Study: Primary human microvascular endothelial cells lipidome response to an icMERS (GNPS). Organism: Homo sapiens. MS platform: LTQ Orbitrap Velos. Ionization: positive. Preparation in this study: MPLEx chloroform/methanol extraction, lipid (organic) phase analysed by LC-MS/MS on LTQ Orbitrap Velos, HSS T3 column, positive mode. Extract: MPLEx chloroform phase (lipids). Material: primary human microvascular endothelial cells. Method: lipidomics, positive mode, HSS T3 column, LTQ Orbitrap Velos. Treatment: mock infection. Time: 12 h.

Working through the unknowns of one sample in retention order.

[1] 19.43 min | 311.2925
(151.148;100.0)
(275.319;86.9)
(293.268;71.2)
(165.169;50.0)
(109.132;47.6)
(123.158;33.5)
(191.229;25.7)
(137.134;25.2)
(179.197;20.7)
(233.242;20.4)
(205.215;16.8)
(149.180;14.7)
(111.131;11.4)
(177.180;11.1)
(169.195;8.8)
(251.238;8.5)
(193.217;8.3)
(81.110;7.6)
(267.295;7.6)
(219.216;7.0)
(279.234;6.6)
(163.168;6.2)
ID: Tentative composition C20H39O2+. Much of the strong signal is not assigned to this ion.

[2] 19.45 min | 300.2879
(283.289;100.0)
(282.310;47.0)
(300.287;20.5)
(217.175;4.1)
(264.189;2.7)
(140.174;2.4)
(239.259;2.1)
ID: Ion formula C18H38NO2+; adduct and structure open.

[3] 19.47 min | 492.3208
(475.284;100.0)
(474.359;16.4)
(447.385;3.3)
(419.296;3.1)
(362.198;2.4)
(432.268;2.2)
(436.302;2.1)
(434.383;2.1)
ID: Tentative composition C28H47NO4P+. This scan alone may not settle the call.

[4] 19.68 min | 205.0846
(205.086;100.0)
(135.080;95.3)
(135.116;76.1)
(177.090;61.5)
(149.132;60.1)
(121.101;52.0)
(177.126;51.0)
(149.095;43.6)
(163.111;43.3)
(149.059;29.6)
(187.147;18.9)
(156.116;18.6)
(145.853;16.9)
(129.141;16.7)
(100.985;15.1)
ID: Tentative composition C12H13O3+.

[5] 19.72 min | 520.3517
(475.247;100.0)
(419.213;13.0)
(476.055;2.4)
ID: Tentative composition C30H51NO4P+. This scan alone may not settle the call. Much of the strong signal is not assigned to this ion.

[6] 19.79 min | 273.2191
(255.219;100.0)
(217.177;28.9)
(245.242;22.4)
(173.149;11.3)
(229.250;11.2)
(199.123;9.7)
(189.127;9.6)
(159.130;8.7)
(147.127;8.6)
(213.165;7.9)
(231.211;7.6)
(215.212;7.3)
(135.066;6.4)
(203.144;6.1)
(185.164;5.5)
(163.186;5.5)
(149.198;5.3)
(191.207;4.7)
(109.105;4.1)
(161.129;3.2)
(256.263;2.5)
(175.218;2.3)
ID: Tentative composition C19H29O+. This scan alone may not settle the call. Much of the strong signal is not assigned to this ion.

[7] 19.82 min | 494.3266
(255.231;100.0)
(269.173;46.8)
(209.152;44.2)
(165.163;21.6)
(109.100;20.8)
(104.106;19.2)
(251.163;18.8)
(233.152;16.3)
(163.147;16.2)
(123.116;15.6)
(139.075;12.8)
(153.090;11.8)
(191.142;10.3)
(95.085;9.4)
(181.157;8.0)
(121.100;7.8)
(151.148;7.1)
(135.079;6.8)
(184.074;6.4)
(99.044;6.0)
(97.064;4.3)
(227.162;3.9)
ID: Ranked ion formulas (unconfirmed): C28H48NO4S+, score 0.86. Under C28H48NO4S+: assigned ions: 269.173 C15H25O4+, 255.231 C16H31O2+, 251.163 C15H23O3+, 233.152 C15H21O2+, 209.152 C13H21O2+, 191.142 C13H19O+, 184.074 C12H10NO+, 181.157 C12H21O+, 165.163 C12H21+, 163.147 C12H19+, 153.090 C9H13O2+, 151.148 C11H19+, 139.075 C8H11O2+, 135.079 C9H11O+, 123.116 C9H15+, 121.100 C9H13+, 109.100 C8H13+, 104.106 C5H14NO+, 99.044 C5H7O2+, 97.064 C6H9O+, 95.085 C7H11+. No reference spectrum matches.

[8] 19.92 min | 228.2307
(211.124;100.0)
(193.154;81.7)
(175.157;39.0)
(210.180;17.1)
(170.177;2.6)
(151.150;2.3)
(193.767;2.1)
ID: Tentative composition C14H30NO+. Much of the strong signal is not assigned to this ion.

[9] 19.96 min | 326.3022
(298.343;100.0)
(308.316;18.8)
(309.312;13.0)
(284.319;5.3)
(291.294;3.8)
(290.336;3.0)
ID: Tentative composition C20H40NO2+. Much of the strong signal is not assigned to this ion.

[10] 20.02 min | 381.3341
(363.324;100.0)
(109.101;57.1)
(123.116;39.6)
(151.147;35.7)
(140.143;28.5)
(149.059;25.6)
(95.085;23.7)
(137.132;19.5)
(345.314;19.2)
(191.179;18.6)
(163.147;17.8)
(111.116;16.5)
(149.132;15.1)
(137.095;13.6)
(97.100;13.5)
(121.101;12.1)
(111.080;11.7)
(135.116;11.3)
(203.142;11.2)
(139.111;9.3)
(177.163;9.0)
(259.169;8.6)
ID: C24H45O3+; most likely C24H44O3 as [M+H]+. No structure assigned. Estimated probability 0.81.
Peaks: m/z 95.085 C7H11+ | m/z 97.100 C7H13+ | m/z 109.101 C8H13+ | m/z 111.080 C7H11O+ | m/z 111.116 C8H15+ | m/z 121.101 C9H13+ | m/z 123.116 C9H15+ | m/z 135.116 C10H15+ | m/z 137.095 C9H13O+ | m/z 137.132 C10H17+ | m/z 139.111 C9H15O+ | m/z 149.132 C11H17+ | m/z 151.147 C11H19+ | m/z 163.147 C12H19+ | m/z 177.163 C13H21+ | m/z 191.179 C14H23+ | m/z 203.142 C14H19O+ | m/z 345.314 C24H41O+ | m/z 363.324 C24H43O2+

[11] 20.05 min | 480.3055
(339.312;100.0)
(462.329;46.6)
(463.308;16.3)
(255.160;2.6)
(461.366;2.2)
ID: Tentative composition C23H47NO7P+. This scan alone may not settle the call. Estimated probability 0.69.

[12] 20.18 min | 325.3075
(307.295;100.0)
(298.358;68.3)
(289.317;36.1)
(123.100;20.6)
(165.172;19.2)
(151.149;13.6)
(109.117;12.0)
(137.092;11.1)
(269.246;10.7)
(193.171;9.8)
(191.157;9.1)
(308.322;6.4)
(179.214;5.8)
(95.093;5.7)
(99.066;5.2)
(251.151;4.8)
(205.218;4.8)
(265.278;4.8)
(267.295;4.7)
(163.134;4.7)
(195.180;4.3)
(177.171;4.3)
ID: Ion formula C21H41O2+; adduct and structure open. This scan alone may not settle the call.

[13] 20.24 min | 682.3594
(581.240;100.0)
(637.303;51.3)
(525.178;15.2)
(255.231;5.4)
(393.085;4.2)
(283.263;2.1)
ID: Precursor loses C2H7N to 637.303. Ranked ion formulas (unconfirmed): C31H56NO15+, score 0.63. Under C31H56NO15+: fragments: 637.303 C29H49O15+, 581.240 C25H41O15+, 525.178 C21H33O15+, 393.085 C11H21O15+, 255.231 C16H31O2+. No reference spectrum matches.

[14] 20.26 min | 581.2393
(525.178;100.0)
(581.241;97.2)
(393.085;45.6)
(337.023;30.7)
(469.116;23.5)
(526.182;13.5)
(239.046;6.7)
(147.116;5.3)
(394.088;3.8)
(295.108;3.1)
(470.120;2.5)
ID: Precursor loses C4H8 to 525.178. Fragments with one fitting formula: 147.116 C11H15+. No formula scored well. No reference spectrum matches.

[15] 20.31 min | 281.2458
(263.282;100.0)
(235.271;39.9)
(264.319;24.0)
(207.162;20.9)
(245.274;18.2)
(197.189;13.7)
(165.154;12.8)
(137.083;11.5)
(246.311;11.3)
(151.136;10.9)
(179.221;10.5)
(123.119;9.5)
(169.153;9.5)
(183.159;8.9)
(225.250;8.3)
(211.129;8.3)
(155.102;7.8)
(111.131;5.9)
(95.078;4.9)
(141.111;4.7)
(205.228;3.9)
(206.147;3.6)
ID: Ion formula C18H33O2+; adduct and structure open. This scan alone may not settle the call. Much of the strong signal is not assigned to this ion.

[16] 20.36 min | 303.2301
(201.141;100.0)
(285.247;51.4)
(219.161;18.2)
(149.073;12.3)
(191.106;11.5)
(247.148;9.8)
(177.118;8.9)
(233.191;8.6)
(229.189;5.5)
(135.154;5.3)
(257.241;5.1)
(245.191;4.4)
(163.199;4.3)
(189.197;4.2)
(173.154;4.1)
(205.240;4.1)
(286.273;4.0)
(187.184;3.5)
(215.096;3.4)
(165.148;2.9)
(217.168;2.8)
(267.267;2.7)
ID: Ion formula C20H31O2+; adduct and structure open. This scan alone may not settle the call. Much of the strong signal is not assigned to this ion.

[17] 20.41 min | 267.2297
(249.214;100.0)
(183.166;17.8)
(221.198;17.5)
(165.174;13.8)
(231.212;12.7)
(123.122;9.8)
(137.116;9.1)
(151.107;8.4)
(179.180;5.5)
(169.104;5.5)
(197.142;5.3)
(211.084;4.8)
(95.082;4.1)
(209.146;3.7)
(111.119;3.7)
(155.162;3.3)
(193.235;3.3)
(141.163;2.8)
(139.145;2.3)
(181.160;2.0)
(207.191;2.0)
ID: C17H31O2+; most likely C17H30O2 as [M+H]+. No structure assigned. Much of the strong signal is not assigned to this ion.

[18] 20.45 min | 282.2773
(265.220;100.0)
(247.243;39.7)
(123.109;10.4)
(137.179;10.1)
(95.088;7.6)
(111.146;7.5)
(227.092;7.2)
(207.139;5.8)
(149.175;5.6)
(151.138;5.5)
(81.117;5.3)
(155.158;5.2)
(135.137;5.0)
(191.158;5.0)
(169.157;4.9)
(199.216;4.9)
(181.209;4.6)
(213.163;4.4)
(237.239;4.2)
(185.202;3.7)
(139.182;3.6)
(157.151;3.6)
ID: Tentative composition C18H36NO+. Much of the strong signal is not assigned to this ion.

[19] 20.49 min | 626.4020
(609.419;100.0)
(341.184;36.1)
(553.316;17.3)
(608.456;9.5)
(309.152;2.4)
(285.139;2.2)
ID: Ion formula C37H56NO7+; adduct and structure open. This scan alone may not settle the call. Much of the strong signal is not assigned to this ion.

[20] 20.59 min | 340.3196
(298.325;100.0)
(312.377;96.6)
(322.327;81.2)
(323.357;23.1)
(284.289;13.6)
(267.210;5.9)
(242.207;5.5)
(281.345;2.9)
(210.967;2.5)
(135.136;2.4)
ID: Ion formula C21H42NO2+; adduct and structure open. This scan alone may not settle the call.

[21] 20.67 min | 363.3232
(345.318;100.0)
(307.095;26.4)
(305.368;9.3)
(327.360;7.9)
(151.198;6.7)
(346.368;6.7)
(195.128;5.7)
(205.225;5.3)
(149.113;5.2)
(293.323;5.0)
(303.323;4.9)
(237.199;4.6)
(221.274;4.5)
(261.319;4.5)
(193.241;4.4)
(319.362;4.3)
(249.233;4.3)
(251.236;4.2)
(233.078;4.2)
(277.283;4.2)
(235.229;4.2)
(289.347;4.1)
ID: Tentative composition C24H43O2+. This scan alone may not settle the call.

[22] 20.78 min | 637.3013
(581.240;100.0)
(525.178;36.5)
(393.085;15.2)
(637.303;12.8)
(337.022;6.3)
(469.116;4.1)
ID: Tentative composition C33H51O8P2+. Another ion of the same compound would help confirm this. Estimated probability 0.66.
Peaks: m/z 337.022 C11H15O8P2+ | m/z 393.085 C15H23O8P2+ | m/z 469.116 C21H27O8P2+ | m/z 525.178 C25H35O8P2+ | m/z 581.240 C29H43O8P2+ | m/z 637.303 C33H51O8P2+ precursor
